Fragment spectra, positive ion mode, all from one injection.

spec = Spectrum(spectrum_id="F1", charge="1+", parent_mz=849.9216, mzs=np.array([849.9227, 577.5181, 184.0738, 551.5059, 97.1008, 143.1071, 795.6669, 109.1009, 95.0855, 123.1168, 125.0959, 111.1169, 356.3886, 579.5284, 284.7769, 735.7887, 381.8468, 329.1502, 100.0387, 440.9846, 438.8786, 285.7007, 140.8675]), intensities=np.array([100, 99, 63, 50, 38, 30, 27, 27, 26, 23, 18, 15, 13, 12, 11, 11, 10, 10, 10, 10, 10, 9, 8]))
Low-mass fragments fit 143.1071 C8H15O2+, 123.1168 C9H15+, 111.1169 C8H15+, 109.1009 C8H13+, 100.0387 C4H6NO2+, 97.1008 C7H13+, 95.0855 C7H11+. Eluted at 4393 s.

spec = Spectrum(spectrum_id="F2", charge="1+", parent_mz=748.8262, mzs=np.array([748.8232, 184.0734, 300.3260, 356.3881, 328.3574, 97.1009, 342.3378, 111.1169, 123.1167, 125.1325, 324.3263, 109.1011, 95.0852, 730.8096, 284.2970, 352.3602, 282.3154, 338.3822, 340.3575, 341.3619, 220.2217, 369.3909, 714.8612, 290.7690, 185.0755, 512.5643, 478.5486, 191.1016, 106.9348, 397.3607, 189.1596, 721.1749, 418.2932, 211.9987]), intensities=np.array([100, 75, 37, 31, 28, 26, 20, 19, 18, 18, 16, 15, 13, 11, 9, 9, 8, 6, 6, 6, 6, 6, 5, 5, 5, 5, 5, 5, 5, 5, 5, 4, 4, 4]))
Low-mass fragments fit 125.1325 C9H17+, 123.1167 C9H15+, 111.1169 C8H15+, 109.1011 C8H13+, 97.1009 C7H13+, 95.0852 C7H11+. Eluted at 4394 s.

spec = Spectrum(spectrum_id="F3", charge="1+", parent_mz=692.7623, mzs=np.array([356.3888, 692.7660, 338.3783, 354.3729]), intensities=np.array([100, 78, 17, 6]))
Reads as inorganic or metal-containing ion. A better scan would help confirm this. Eluted at 4395 s.

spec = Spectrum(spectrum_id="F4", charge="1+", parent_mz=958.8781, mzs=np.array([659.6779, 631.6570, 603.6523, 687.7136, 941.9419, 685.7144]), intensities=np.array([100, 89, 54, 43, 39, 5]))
Best ion formula, uncertain: C61H116NO6+. Eluted at 4400 s.

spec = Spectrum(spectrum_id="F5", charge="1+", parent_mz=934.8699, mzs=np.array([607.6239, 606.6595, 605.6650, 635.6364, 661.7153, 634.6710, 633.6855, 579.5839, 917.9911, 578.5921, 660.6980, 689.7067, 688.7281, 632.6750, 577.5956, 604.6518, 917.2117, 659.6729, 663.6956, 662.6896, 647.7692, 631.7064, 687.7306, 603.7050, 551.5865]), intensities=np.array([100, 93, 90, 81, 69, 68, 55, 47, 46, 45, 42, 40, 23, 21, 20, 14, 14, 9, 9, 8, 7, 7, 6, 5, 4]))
Best ion formula, uncertain: C59H114NO6+. What was isolated is the M+2 isotope of that ion. Eluted at 4407 s.

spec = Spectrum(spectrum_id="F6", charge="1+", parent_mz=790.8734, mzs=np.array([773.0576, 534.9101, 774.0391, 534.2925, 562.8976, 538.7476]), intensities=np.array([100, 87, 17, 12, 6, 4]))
Best ion formula, uncertain: C54H112NO+. A better scan would help confirm this. Eluted at 4409 s.

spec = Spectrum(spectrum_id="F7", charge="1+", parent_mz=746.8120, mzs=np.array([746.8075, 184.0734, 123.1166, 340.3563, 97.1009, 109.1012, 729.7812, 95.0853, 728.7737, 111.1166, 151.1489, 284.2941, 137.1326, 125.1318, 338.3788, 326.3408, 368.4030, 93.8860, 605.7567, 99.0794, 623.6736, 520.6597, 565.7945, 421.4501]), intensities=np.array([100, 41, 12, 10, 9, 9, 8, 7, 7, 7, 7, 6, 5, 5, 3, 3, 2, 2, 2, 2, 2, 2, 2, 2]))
Low-mass fragments fit 151.1489 C11H19+, 137.1326 C10H17+, 125.1318 C9H17+, 123.1166 C9H15+, 111.1166 C8H15+, 109.1012 C8H13+, 97.1009 C7H13+, 95.0853 C7H11+. Eluted at 4410 s.

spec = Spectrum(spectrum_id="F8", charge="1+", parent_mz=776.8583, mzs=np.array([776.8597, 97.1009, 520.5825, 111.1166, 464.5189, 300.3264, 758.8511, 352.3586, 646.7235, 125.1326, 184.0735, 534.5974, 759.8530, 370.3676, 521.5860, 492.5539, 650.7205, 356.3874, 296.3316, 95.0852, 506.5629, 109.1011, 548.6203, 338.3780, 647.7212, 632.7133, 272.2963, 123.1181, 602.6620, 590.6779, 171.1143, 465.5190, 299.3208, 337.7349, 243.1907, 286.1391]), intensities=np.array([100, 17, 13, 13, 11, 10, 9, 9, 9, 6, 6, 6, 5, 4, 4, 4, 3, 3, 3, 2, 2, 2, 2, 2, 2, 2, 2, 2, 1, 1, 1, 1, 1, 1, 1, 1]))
Neutral losses: H2O to 758.8511. Low-mass fragments fit 125.1326 C9H17+, 111.1166 C8H15+, 109.1011 C8H13+, 97.1009 C7H13+, 95.0852 C7H11+. Eluted at 4410 s.

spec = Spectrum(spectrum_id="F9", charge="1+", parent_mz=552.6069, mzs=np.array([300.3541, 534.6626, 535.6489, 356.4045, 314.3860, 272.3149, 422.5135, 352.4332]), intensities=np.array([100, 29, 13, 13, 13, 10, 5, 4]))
Ion formula C37H78NO+; adduct and structure open. A better scan would help confirm this. Eluted at 4414 s.

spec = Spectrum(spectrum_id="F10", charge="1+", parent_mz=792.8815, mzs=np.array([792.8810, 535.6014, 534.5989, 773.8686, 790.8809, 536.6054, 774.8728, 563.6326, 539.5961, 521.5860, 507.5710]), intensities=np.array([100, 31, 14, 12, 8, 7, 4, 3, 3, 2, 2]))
Best ion formula, uncertain: C54H112NO+. What was isolated is the M+2 isotope of that ion. Eluted at 4415 s.

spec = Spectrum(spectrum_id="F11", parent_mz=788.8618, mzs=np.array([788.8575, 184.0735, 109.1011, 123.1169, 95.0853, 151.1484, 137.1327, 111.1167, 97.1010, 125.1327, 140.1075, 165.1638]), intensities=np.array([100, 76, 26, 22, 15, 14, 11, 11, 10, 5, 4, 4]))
Low-mass fragments fit 151.1484 C11H19+, 137.1327 C10H17+, 125.1327 C9H17+, 123.1169 C9H15+, 111.1167 C8H15+, 109.1011 C8H13+, 97.1010 C7H13+, 95.0853 C7H11+. Eluted at 4416 s.

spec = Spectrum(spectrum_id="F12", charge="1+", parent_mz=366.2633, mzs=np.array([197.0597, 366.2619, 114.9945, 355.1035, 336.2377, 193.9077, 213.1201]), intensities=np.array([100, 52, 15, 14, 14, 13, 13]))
Best ion formula, uncertain: C21H36NO4+. A better scan would help confirm this. Eluted at 4418 s.

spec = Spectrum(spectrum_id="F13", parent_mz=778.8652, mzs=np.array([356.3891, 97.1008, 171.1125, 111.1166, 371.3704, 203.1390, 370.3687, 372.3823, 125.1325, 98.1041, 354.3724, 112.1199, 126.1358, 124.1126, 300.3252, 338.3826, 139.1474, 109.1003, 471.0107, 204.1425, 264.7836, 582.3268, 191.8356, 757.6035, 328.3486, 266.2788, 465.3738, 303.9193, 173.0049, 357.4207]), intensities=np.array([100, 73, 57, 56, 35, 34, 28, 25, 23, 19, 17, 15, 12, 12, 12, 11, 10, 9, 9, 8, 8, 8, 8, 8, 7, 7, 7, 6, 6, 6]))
Low-mass fragments fit 139.1474 C10H19+, 125.1325 C9H17+, 124.1126 C8H14N+, 111.1166 C8H15+, 109.1003 C8H13+, 97.1008 C7H13+. Eluted at 4420 s.

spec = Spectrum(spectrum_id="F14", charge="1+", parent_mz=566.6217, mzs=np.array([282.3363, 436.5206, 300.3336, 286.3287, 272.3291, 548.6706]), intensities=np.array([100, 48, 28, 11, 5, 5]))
Ion formula C38H80NO+; adduct and structure open. A better scan would help confirm this. Eluted at 4421 s.

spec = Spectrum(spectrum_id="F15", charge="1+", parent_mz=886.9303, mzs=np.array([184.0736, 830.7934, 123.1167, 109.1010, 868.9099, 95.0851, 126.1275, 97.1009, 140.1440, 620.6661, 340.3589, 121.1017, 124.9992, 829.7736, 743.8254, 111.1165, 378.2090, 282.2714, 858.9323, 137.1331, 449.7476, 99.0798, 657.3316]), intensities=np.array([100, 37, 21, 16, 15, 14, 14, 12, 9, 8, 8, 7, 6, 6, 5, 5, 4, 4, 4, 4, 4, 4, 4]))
Low-mass fragments fit 140.1440 C9H18N+, 126.1275 C8H16N+, 123.1167 C9H15+, 121.1017 C9H13+, 111.1165 C8H15+, 109.1010 C8H13+, 97.1009 C7H13+, 95.0851 C7H11+. Eluted at 4423 s.

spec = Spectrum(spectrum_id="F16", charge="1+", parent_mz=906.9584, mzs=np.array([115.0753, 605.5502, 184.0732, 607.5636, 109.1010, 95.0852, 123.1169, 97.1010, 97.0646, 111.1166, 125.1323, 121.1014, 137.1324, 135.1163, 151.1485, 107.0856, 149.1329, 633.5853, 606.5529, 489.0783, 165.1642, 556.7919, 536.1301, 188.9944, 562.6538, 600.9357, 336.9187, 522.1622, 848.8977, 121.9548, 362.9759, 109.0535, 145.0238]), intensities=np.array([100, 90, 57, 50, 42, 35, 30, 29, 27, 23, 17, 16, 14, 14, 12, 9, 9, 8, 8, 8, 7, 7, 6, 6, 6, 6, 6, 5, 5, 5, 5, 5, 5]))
Low-mass fragments fit 137.1324 C10H17+, 125.1323 C9H17+, 123.1169 C9H15+, 121.1014 C9H13+, 111.1166 C8H15+, 109.1010 C8H13+, 97.1010 C7H13+, 95.0852 C7H11+. Eluted at 4427 s.

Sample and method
Sample origin: Homo sapiens
MS platform: LTQ Orbitrap Velos
Extract: MPLEx chloroform phase (lipids)
Method: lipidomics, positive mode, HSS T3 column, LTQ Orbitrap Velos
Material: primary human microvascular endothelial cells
Treatment: mock infection
Time: 48 h
Study: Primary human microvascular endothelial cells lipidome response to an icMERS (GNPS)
Tags: omics, lipidomics, MERS-CoV
